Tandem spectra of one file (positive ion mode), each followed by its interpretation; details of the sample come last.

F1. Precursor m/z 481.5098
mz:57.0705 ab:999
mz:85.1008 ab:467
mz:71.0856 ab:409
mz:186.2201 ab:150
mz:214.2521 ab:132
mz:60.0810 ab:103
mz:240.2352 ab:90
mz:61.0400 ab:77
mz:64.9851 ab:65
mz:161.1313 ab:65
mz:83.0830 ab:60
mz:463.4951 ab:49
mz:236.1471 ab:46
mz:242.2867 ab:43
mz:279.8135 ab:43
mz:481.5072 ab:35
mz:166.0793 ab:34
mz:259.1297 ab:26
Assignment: Ion C31H65N2O+, likely [M+H]+ of C31H64N2O; structure open. RT = 13.8 min.
Peaks: 481.5072: C31H65N2O+ (precursor) | 214.2521: C14H32N+ | 85.1008: C6H13+ | 71.0856: C5H11+ | 60.0810: C3H10N+ | 57.0705: C4H9+
Chance of each structure for C31H64N2O [M+H]+: 1-dodecyl-3-octadecylurea, CCCCCCCCCCCCCCCCCCNC(=O)NCCCCCCCCCCCC: 0.16 | CCCCCCCCCCCCCCCCNC(=O)NCCCCCCCCCCCCCC (in silico): 0.08 | not listed: 0.76

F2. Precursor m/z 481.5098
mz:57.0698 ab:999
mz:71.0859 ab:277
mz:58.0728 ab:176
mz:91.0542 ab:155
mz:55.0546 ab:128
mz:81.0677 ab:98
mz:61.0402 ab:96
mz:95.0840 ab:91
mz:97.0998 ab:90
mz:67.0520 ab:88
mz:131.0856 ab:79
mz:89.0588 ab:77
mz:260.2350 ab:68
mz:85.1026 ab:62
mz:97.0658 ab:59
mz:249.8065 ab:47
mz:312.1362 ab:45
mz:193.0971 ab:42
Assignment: Best ion formula, uncertain: C31H65N2O+. A better scan would help confirm this. RT = 13.8 min.
Peaks: 91.0542: C7H7+ | 71.0859: C5H11+ | 57.0698: C4H9+ | 55.0546: C4H7+

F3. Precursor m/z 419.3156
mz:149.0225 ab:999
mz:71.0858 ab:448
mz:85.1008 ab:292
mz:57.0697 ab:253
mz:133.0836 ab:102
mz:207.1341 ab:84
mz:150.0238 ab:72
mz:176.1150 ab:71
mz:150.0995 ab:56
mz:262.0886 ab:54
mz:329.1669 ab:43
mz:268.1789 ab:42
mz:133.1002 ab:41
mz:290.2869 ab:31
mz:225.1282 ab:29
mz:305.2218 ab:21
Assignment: Ranked ion formulas (unconfirmed): C26H43O4+ (score 0.85, explains 54%). If C26H43O4+: fragment formulas: 149.0225 C8H5O3+, 133.1002 C10H13+, 85.1008 C6H13+, 71.0858 C5H11+, 57.0697 C4H9+. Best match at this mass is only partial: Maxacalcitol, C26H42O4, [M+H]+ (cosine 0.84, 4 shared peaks). RT = 13.8 min

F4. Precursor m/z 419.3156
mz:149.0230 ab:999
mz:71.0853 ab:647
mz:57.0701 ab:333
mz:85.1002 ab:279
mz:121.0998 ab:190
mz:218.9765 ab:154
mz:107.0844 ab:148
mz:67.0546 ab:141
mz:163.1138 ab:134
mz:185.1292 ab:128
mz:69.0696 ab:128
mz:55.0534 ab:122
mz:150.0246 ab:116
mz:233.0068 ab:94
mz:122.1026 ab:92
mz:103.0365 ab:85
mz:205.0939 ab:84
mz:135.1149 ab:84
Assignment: Ion C26H43O4+, likely [M+H]+ of C26H42O4; structure open. A better scan would help confirm this. RT = 13.8 min.
Peaks: 149.0230: C8H5O3+ | 85.1002: C6H13+ | 71.0853: C5H11+ | 69.0696: C5H9+ | 67.0546: C5H7+ | 57.0701: C4H9+ | 55.0534: C4H7+
Chance of each structure for C26H42O4 [M+H]+: CC(C)CCCCCCCOC(=O)c1ccccc1C(=O)OCCCCCC(C)C: 0.10 | Bis(3,5,5-trimethylhexyl) phthalate, CC(CCOC(=O)c1ccccc1C(=O)OCCC(C)CC(C)(C)C)CC(C)(C)C: 0.09 | Octyl decyl phthalate, CCCCCCCCCCOC(=O)c1ccccc1C(=O)OCCCCCCCC: 0.06 | bis(2,4-dimethylheptyl) benzene-1,2-dicarboxylate, CCCC(C)CC(C)COC(=O)c1ccccc1C(=O)OCC(C)CC(C)CCC: 0.05 | not listed: 0.70

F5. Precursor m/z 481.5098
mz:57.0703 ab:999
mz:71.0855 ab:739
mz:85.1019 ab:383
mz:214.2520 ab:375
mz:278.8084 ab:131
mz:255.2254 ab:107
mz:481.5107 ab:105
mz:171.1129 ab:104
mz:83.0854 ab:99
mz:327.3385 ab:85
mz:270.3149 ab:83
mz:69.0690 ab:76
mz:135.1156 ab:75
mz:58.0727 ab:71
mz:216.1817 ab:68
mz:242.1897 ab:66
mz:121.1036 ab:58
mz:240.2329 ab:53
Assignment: Ion C31H65N2O+, likely [M+H]+ of C31H64N2O; structure open. RT = 13.8 min.
Peaks: 481.5107: C31H65N2O+ (precursor) | 327.3385: C20H43N2O+ | 270.3149: C18H40N+ | 240.2329: C15H30NO+ | 214.2520: C14H32N+ | 85.1019: C6H13+ | 83.0854: C6H11+ | 71.0855: C5H11+ | 69.0690: C5H9+ | 57.0703: C4H9+
Chance of each structure for C31H64N2O [M+H]+: 1-dodecyl-3-octadecylurea, CCCCCCCCCCCCCCCCCCNC(=O)NCCCCCCCCCCCC: 0.16 | CCCCCCCCCCCCCCCCNC(=O)NCCCCCCCCCCCCCC (in silico): 0.08 | not listed: 0.76

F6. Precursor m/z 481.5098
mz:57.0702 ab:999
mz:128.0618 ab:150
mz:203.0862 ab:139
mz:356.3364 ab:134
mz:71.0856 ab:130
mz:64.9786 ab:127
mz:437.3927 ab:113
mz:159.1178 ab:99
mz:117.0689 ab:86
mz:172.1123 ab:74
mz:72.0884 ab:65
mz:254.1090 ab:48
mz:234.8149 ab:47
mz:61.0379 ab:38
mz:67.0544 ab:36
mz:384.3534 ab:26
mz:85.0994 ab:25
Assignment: Ion C31H65N2O+, likely [M+H]+ of C31H64N2O; structure open. A better scan would help confirm this. RT = 13.8 min.
Peaks: 71.0856: C5H11+ | 57.0702: C4H9+
Chance of each structure for C31H64N2O [M+H]+: 1-dodecyl-3-octadecylurea, CCCCCCCCCCCCCCCCCCNC(=O)NCCCCCCCCCCCC: 0.14 | CCCCCCCCCCCCCCCCNC(=O)NCCCCCCCCCCCCCC (in silico): 0.07 | not listed: 0.79

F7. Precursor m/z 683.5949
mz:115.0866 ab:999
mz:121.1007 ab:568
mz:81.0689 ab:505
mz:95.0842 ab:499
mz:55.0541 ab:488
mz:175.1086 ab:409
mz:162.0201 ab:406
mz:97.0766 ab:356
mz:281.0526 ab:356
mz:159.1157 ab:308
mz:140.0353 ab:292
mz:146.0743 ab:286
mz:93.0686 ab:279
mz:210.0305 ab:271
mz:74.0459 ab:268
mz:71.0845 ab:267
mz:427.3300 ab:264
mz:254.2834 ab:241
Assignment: Small ions: 121.1007 C9H13+, 115.0866 C5H11N2O+, 97.0766 C5H9N2+, 55.0541 C4H7+. No confident formula. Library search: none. RT = 13.8 min

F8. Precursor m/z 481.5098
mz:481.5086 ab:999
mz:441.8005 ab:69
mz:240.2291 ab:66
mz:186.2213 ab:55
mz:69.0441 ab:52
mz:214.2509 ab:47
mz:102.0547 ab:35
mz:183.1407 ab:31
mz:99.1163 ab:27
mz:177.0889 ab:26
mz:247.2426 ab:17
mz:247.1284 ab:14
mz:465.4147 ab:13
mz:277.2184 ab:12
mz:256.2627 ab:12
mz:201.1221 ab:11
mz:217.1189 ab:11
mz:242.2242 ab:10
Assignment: Ion formula C31H65N2O+; adduct and structure open. A better scan would help confirm this. RT = 13.8 min

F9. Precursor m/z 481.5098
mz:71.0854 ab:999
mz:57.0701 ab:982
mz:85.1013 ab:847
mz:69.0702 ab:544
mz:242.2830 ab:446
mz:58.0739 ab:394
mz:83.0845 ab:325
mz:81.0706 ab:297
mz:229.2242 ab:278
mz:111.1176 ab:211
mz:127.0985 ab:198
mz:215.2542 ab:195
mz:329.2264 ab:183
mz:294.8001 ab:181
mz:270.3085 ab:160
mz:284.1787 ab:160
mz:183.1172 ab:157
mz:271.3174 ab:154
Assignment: Ion C31H65N2O+, likely [M+H]+ of C31H64N2O; structure open. A better scan would help confirm this. RT = 13.8 min.
Peaks: 242.2830: C16H36N+ | 111.1176: C8H15+ | 85.1013: C6H13+ | 83.0845: C6H11+ | 81.0706: C6H9+ | 71.0854: C5H11+ | 69.0702: C5H9+ | 57.0701: C4H9+
Chance of each structure for C31H64N2O [M+H]+: 1-dodecyl-3-octadecylurea, CCCCCCCCCCCCCCCCCCNC(=O)NCCCCCCCCCCCC: 0.14 | CCCCCCCCCCCCCCCCNC(=O)NCCCCCCCCCCCCCC (in silico): 0.07 | not listed: 0.79

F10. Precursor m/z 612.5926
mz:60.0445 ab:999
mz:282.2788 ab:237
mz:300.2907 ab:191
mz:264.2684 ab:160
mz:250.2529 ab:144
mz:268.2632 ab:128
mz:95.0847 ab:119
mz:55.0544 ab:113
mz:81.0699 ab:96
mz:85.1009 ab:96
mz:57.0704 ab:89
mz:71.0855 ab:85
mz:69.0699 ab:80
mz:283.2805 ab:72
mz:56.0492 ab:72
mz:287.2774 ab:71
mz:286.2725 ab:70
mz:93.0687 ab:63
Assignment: A weak lead: Cer 38:0;O3, C38H77NO4, [M+H]+. RT = 13.8 min.
Peaks: 300.2907: C18H38NO2+ | 286.2725: C17H36NO2+ | 282.2788: C18H36NO+ | 268.2632: C17H34NO+ | 264.2684: C18H34N+ | 250.2529: C17H32N+ | 95.0847: C7H11+ | 85.1009: C6H13+ | 81.0699: C6H9+ | 71.0855: C5H11+ | 69.0699: C5H9+ | 60.0445: C2H6NO+ | 57.0704: C4H9+ | 56.0492: C3H6N+ | 55.0544: C4H7+

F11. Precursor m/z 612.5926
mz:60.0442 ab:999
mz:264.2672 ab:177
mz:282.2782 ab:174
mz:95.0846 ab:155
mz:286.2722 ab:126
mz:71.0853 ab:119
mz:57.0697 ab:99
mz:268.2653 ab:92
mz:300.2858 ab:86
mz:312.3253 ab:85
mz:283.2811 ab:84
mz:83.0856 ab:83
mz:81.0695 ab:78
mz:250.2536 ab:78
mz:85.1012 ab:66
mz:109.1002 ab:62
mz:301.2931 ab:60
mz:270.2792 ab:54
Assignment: A weak lead: Cer 38:0;O3, C38H77NO4, [M+H]+. RT = 13.9 min.
Peaks: 312.3253: C20H42NO+ | 282.2782: C18H36NO+ | 270.2792: C17H36NO+ | 264.2672: C18H34N+ | 250.2536: C17H32N+ | 109.1002: C8H13+ | 95.0846: C7H11+ | 85.1012: C6H13+ | 83.0856: C6H11+ | 81.0695: C6H9+ | 71.0853: C5H11+ | 60.0442: C2H6NO+ | 57.0697: C4H9+

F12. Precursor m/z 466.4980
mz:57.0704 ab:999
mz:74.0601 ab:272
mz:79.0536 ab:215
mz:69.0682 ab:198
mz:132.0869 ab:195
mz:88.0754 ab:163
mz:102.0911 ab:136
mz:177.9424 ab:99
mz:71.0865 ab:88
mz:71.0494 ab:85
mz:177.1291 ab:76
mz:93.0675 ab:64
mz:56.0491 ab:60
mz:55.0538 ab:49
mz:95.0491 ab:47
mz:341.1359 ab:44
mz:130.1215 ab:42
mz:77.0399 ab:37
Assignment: Ion C31H64NO+, likely [M+H]+ of C31H63NO; structure open. RT = 13.9 min.
Peaks: 102.0911: C5H12NO+ | 88.0754: C4H10NO+ | 79.0536: C6H7+ | 74.0601: C3H8NO+ | 71.0865: C5H11+ | 71.0494: C4H7O+ | 57.0704: C4H9+ | 56.0491: C3H6N+ | 55.0538: C4H7+
Chance of each structure for C31H63NO [M+H]+: hentriacontanamide, CCCCCCCCCCCCCCCCCCCCCCCCCCCCCCC(N)=O: 0.35 | not listed: 0.65

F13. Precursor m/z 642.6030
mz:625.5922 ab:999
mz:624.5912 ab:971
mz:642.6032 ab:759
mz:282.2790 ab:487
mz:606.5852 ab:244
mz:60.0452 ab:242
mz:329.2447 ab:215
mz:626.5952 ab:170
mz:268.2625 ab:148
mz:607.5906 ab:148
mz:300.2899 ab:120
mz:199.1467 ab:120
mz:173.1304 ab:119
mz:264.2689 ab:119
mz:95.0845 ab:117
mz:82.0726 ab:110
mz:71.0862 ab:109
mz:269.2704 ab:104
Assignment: Ion formula C39H80NO5+; adduct and structure open. RT = 13.9 min.
Peaks: 642.6032: C39H80NO5+ (precursor) | 624.5912: C39H78NO4+ | 300.2899: C18H38NO2+ | 282.2790: C18H36NO+ | 268.2625: C17H34NO+ | 264.2689: C18H34N+ | 95.0845: C7H11+ | 71.0862: C5H11+ | 60.0452: C2H6NO+

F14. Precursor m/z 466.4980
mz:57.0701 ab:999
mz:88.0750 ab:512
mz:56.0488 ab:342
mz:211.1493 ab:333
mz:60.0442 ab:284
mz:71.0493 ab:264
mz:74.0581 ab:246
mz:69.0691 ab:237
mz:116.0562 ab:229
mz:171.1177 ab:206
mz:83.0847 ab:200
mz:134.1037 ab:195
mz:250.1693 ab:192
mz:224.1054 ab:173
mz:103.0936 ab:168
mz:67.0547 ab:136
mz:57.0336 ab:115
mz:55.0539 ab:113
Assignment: Ion C31H64NO+, likely [M+H]+ of C31H63NO; structure open. RT = 13.9 min.
Peaks: 88.0750: C4H10NO+ | 83.0847: C6H11+ | 71.0493: C4H7O+ | 69.0691: C5H9+ | 67.0547: C5H7+ | 60.0442: C2H6NO+ | 57.0701: C4H9+ | 57.0336: C3H5O+ | 56.0488: C3H6N+ | 55.0539: C4H7+
Chance of each structure for C31H63NO [M+H]+: hentriacontanamide, CCCCCCCCCCCCCCCCCCCCCCCCCCCCCCC(N)=O: 0.31 | not listed: 0.69

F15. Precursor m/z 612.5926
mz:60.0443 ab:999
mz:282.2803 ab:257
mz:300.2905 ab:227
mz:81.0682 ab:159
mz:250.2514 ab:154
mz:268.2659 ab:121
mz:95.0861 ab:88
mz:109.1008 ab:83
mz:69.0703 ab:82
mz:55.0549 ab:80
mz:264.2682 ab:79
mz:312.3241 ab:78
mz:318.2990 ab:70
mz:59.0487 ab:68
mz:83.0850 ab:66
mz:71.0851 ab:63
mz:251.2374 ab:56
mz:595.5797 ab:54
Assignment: A weak lead: Cer 38:0;O3, C38H77NO4, [M+H]+. RT = 13.9 min.
Peaks: 318.2990: C18H40NO3+ | 312.3241: C20H42NO+ | 300.2905: C18H38NO2+ | 282.2803: C18H36NO+ | 264.2682: C18H34N+ | 251.2374: C17H31O+ | 250.2514: C17H32N+ | 109.1008: C8H13+ | 95.0861: C7H11+ | 83.0850: C6H11+ | 71.0851: C5H11+ | 69.0703: C5H9+ | 60.0443: C2H6NO+ | 59.0487: C3H7O+ | 55.0549: C4H7+

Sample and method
Organism or sample type: Tunicata
MS platform: 6545 Q-TOF LC/MS
Preparation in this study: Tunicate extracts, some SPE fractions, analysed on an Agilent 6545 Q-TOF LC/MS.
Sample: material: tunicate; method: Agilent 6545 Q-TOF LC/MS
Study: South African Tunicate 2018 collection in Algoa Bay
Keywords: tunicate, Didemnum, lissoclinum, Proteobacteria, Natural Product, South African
